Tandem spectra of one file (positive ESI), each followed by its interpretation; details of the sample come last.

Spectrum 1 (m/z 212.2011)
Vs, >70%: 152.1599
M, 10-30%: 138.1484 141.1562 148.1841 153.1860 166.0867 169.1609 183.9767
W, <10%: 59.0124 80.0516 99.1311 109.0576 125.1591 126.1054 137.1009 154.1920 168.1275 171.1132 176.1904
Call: Composition C13H26NO+; not identified further. This scan alone may not settle the call. Much of the strong signal is not assigned to this ion. It comes off at 1857 s.

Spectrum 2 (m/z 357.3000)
Vs, >70%: 115.0390 [C5H7O3+]
M, 10-30%: 137.0570 197.0779 209.0782 287.0063 314.8345
W, <10%: 100.9941 123.0421 123.1167 [C9H15+] 168.1580 224.2552 293.0846
Call: C21H41O4+; most likely C21H40O4 as [M+H]+. No structure assigned. It comes off at 1855 s.

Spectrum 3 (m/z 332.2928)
Vs, >70%: 332.2932 [C22H38NO+ (precursor)]
S, 30-70%: 290.2475 [C19H32NO+ (C3H6 lost)]
M, 10-30%: 248.2007 [C16H26NO+ (C6H12 lost)]
W, <10%: 91.0545 [C7H7+] 108.8842 119.0858 [C9H11+] 120.9189 137.9870 240.2670 [C16H34N+ (C6H4O lost)] 273.7162
Call: Ion formula probably C22H38NO+. It comes off at 1798 s.

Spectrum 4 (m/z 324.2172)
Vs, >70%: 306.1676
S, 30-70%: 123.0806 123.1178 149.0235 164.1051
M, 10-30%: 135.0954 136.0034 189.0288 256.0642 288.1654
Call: Ion formula probably C18H30NO4+. This scan alone may not settle the call. It comes off at 1875 s.

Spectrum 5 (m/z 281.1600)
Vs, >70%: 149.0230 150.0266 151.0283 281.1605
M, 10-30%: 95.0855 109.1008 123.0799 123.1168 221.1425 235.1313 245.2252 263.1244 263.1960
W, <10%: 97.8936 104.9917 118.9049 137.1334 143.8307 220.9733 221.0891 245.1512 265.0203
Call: No formula scored well. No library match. It comes off at 1706 s.

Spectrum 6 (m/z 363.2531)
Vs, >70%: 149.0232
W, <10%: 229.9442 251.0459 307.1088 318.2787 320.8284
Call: Ranked ion formulas (unconfirmed): C22H35O4+, score 0.34. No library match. It comes off at 1863 s.

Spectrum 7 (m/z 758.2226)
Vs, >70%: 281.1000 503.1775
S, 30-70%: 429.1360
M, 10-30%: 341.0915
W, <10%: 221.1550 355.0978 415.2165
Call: Reads as siloxane background ion. This scan alone may not settle the call. It comes off at 1824 s.

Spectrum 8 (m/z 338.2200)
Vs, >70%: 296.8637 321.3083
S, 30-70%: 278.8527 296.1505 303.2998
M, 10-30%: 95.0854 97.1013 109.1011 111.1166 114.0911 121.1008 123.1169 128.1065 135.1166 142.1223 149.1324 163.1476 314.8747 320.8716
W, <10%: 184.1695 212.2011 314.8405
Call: By mass alone: 163.1476 C12H19+, 149.1324 C11H17+, 135.1166 C10H15+, 123.1169 C9H15+, 121.1008 C9H13+, 111.1166 C8H15+, 109.1011 C8H13+, 97.1013 C7H13+, 95.0854 C7H11+. No formula scored well. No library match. It comes off at 1898 s.

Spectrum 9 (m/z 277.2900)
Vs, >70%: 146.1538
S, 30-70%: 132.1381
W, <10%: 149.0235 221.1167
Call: No formula scored well. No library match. It comes off at 1683 s.

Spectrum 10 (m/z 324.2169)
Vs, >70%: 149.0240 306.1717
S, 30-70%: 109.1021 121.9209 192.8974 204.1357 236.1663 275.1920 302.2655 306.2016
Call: Ion formula probably C18H30NO4+. It comes off at 1744 s.

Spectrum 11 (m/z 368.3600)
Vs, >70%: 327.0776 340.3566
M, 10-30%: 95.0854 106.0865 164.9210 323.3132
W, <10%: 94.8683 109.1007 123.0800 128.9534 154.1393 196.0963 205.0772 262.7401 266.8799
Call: By mass alone: 109.1007 C8H13+, 106.0865 C4H12NO2+, 95.0854 C7H11+. No formula scored well. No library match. It comes off at 1797 s.

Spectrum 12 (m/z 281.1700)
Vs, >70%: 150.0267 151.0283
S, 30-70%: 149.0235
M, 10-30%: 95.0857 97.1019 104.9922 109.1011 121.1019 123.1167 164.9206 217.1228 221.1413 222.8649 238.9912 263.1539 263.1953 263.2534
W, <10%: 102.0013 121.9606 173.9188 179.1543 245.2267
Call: By mass alone: 123.1167 C9H15+, 121.1019 C9H13+, 109.1011 C8H13+, 97.1019 C7H13+, 95.0857 C7H11+. No formula scored well. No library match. It comes off at 1901 s.

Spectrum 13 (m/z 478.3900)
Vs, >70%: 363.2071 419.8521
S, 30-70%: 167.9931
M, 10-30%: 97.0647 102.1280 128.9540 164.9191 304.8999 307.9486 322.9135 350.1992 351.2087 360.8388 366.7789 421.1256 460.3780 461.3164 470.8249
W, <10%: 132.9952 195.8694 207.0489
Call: Precursor loses H2O to 460.3780. By mass alone: 102.1280 C6H16N+. No formula scored well. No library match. It comes off at 1791 s.

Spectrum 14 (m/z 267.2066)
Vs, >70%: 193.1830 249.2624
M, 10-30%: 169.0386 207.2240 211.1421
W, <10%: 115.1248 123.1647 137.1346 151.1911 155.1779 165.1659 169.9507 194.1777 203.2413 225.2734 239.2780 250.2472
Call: Ion formula probably C15H27N2O2+. It comes off at 1865 s.

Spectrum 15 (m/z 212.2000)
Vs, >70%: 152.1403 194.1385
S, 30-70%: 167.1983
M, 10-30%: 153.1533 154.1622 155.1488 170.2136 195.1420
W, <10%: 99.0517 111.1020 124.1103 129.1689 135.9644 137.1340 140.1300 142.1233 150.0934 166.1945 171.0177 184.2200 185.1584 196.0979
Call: Ion formula probably C13H26NO+. Much of the strong signal is not assigned to this ion. It comes off at 1759 s.

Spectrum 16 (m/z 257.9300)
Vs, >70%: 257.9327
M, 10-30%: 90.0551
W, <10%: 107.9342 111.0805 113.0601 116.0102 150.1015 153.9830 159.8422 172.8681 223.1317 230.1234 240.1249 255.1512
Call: No formula scored well. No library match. It comes off at 1844 s.

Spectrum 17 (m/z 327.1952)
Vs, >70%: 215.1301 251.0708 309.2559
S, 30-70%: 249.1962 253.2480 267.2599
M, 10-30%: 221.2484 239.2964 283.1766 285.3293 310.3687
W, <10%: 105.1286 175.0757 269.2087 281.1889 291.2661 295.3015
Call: Composition C21H27O3+; not identified further. This scan alone may not settle the call. It comes off at 1686 s.

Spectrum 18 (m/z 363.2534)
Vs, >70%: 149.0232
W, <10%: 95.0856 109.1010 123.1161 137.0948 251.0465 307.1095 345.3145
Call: Ranked ion formulas (unconfirmed): C22H35O4+, score 0.61. The first would be C22H34O4 as [M+H]+. If C22H35O4+: main product ions: 149.0232 C8H5O3+, 123.1161 C9H15+, 109.1010 C8H13+, 95.0856 C7H11+. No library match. It comes off at 1800 s.

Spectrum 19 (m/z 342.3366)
Vs, >70%: 314.3420 [C20H44NO+ (CO lost)] 342.3369 [C21H44NO2+ (precursor)]
S, 30-70%: 324.3264 [C21H42NO+ (H2O lost)]
Call: C21H44NO2+; most likely C21H43NO2 as [M+H]+. No structure assigned. It comes off at 1895 s.

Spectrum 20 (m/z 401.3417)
Vs, >70%: 401.3412 [C27H45O2+ (precursor)]
M, 10-30%: 175.1114 [C12H15O+] 312.2975 345.1612 365.3194 [C27H41+ (2 H2O lost)] 383.3305 [C27H43O+ (H2O lost)]
W, <10%: 95.0855 [C7H11+] 97.1012 [C7H13+] 109.1013 [C8H13+] 111.0441 [C6H7O2+] 121.1013 [C9H13+] 123.1164 [C9H15+] 135.1161 [C10H15+] 147.1163 [C11H15+] 157.1007 [C12H13+] 159.1163 [C12H15+] 189.1278 [C13H17O+] 201.1120 253.1944 271.2058 [C19H27O+] 311.2933 [C20H39O2+ (C7H6 lost)] 384.2278
Call: C27H45O2+; most likely C27H44O2 as [M+H]+. No structure assigned. It comes off at 1774 s.
Chance of each structure for C27H44O2 [M+H]+: 7-Oxocholesterol, CC(C)CCCC(C)C1CCC2C3C(=O)C=C4CC(O)CCC4(C)C3CCC12C (27%); 7-Dehydrocholesterol 5,6-oxide, CC(C)CCCC(C)C1CCC2C3=CC4OC45CC(O)CCC5(C)C3CCC21C (14%); CC(C)CCCC(C)C1CCC2C3CCC45OC4C(=O)CCC5(C)C3CCC12C (12%); 5alpha-Cholestane-3,6-dione, CC(C)CCCC(C)C1CCC2C3CC(=O)C4CC(=O)CCC4(C)C3CCC12C (9%); CC1=C(C=CC2=CCCC3(C)C2CCC3C(C)CCCC(C)C)CC(O)CC1O (8%); something else (30%)

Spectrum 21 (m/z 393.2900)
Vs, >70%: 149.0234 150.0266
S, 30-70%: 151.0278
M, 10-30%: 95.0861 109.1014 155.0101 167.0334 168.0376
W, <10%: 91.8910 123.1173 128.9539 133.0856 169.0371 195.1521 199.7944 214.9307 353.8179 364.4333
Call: By mass alone: 123.1173 C9H15+, 109.1014 C8H13+, 95.0861 C7H11+. No formula scored well. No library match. It comes off at 1900 s.

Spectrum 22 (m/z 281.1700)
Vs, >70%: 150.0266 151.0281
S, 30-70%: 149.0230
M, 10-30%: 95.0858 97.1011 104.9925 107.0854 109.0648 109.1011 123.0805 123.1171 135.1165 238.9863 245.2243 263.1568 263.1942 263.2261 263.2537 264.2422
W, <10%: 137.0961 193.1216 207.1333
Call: By mass alone: 123.1171 C9H15+, 109.1011 C8H13+, 107.0854 C8H11+, 97.1011 C7H13+, 95.0858 C7H11+. No formula scored well. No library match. It comes off at 1770 s.

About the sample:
Source: Mus musculus; MERS coronavirus
MS platform: LTQ Orbitrap Velos
Dose: 5x10^4 pfu
Material: lung
Strain: C57BL/6J-hDPP4
Method: lipidomics LC-MS/MS positive mode, LTQ Orbitrap Velos, HSS T3
Treatment: icMERS-CoV MA1 infection, 5x10^4 pfu
Time: day 7
Title: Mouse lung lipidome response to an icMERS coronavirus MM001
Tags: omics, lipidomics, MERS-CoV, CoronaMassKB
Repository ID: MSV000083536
